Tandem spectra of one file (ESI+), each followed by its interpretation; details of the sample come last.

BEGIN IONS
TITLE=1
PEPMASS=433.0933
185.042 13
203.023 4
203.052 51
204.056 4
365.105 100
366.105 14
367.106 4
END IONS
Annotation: Formula candidates: C19H24NaO6P2+ 0.09. tR 11.5 min.

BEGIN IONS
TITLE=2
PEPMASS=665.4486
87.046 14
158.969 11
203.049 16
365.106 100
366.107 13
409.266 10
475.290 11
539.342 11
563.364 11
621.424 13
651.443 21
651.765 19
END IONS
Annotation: Best ion formula, uncertain: C42H64O4P+. The selected precursor is its M+2 isotope peak. tR 11.7 min.

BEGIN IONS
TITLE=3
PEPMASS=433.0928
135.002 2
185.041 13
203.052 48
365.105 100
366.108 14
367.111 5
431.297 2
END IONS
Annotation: Formula candidates: C20H16F3N4O2S+ 0.25. tR 12.1 min.

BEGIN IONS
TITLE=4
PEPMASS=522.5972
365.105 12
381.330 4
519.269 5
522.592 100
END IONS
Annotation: Ion formula C36H76N+; adduct and structure open. tR 13.0 min.

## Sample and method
Source given for the study: food metagenome
MS platform: maXis
Study design: A survey of commercially available and homemade beverages (beer, wine, spirits, coffee, tea, milk, juices, soda, kombucha) profiled by untargeted LC-MS/MS for a global foodomics reference. Samples are different beverage types without designed replicates or interventions.
Preparation in this study: Standard global foodomics ethanol extraction; C18 reversed-phase UHPLC; Bruker maXis Impact QTOF, positive polarity LC-MS/MS.
Method: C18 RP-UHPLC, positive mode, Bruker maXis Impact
Extract: ethanol extraction
Beverage category: milk
Material: yogurt drink
Title: GFOP beverage
Keywords: food, beverage
